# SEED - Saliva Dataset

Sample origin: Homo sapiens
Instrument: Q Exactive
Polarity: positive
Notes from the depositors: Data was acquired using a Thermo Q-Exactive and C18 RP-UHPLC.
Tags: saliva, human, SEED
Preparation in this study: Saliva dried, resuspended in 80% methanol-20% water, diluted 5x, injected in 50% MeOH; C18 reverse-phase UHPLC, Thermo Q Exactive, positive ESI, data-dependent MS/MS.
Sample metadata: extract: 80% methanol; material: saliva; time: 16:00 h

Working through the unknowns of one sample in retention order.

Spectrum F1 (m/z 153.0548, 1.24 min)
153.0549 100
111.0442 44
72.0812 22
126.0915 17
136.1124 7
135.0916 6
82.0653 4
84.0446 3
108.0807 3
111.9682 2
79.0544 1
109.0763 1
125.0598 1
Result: Losses from the precursor: C2H2O to 111.0442. [M+H]+ of C8H8O3; best candidate, uncertain: 3',4'-Dihydroxyacetophenone, CC(=O)c1ccc(O)c(O)c1.

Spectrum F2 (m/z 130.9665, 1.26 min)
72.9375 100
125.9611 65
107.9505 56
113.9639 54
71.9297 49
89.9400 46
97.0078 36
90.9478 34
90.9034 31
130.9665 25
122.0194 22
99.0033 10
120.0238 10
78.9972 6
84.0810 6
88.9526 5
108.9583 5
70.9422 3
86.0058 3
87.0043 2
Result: Likely inorganic or metal-containing ion. (p = 0.80)

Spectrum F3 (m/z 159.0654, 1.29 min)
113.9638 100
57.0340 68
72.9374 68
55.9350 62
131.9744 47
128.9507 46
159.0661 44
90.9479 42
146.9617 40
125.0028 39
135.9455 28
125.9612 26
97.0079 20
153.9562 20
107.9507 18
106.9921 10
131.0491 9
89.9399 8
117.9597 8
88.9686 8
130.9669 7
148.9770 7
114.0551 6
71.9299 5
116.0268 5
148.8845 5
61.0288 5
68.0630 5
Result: Best ion formula, uncertain: C7H11O4+. This scan alone may not settle the call. Some main peaks are unassigned, so the spectrum may be mixed.

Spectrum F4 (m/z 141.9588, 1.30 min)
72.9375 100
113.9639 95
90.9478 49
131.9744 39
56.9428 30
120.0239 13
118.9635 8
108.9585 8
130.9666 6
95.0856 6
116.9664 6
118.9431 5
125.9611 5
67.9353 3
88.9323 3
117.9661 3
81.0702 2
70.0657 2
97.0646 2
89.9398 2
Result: Likely inorganic or metal-containing ion. (p = 0.80)

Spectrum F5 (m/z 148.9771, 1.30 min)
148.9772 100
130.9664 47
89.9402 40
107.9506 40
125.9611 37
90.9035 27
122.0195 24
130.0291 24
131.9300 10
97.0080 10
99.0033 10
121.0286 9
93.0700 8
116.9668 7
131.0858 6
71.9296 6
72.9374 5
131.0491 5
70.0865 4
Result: Likely inorganic or metal-containing ion. (p = 0.80)

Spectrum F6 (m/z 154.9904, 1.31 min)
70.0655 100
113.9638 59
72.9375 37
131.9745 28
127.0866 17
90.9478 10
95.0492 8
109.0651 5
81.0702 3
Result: Likely iron adduct ion: FeC4H7N2O+. (p = 0.95)

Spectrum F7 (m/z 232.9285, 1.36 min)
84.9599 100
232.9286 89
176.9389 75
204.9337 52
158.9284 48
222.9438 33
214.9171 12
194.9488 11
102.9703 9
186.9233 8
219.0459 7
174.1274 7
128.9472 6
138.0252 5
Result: Likely inorganic or metal-containing ion. (p = 0.80)

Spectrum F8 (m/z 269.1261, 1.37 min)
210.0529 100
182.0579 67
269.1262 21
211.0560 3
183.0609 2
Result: Losses from the precursor: C3H9N to 210.0529. Likely Hypaphorine, C[N+](C)(C)C(Cc1c[nH]c2ccccc12)C(=O)O (C14H18N2O2, [M+Na]+). (p = 0.81).
Candidates, with the chance of each: Hypaphorine, C[N+](C)(C)C(Cc1c[nH]c2ccccc12)C(=O)O as [M+Na]+ 0.81; 3-(1H-indol-3-yl)-2-(propylamino)propanoic acid, CCCNC(Cc1c[nH]c2ccccc12)C(=O)O as [M+Na]+ 0.07; other 0.12

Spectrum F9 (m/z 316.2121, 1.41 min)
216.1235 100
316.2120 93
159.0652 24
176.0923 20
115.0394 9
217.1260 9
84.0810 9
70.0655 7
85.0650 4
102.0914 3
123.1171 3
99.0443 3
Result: [M+H]+ of C16H29NO5; best candidate, uncertain: COC(=O)CCC(=O)OCCN1C(C)(C)CC(O)CC1(C)C. (p = 0.65).
Candidates for C16H29NO5 [M+H]+, with the chance of each: COC(=O)CCC(=O)OCCN1C(C)(C)CC(O)CC1(C)C 0.65; C=C(CC(=O)OC)OOCCN1C(C)(C)CC(O)CC1(C)C 0.06; COC(=O)CCC(=O)OCCN1C(C)(C)CCC(O)C1(C)C 0.03; other 0.26

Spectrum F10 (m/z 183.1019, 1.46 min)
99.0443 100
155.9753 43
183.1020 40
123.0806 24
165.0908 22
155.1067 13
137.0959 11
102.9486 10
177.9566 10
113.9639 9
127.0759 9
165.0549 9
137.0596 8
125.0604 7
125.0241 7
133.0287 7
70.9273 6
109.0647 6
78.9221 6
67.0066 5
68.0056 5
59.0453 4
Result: Losses from the precursor: H2O to 165.0908, CO to 155.1067, CH2O2 to 137.0959, C2H4O2 to 123.0806. Ion C10H15O3+, likely [M+H]+ of C10H14O3; structure open. (p = 0.81)

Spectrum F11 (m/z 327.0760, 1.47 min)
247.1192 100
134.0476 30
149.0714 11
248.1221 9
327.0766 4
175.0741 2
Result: Losses from the precursor: SO3 to 247.1192. Best ion formula, uncertain: C12H15N4O5S+. (p = 0.68)

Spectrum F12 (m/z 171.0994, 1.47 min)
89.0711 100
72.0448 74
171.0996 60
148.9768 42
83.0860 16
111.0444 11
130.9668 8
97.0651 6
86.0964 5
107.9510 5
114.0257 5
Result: The ion is C7H16NaO3+. Another ion of the same compound would help confirm this.

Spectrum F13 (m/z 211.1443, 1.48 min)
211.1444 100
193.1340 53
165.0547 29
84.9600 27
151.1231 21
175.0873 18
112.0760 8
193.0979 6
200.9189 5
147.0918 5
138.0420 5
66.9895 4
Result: Losses from the precursor: H2O to 193.1340, C2H4O2 to 151.1231. Ion C11H19N2O2+, likely [M+H]+ of C11H18N2O2; structure open.

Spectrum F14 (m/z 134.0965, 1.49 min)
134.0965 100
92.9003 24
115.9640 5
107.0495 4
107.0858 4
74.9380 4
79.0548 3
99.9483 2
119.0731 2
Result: Losses from the precursor: HCN to 107.0858. The ion is C9H12N+. May be an in-source fragment.

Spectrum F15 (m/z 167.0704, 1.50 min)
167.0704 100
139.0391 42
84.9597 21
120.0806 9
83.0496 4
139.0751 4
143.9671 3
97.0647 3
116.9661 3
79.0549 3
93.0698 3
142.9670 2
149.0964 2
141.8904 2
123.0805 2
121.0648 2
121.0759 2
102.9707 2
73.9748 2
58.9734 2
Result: Losses from the precursor: C2H4 to 139.0391. Low-mass fragments fit 139.0391 C7H7O3+, 97.0647 C6H9O+, 93.0698 C7H9+, 83.0496 C5H7O+, 79.0549 C6H7+. No confident formula. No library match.
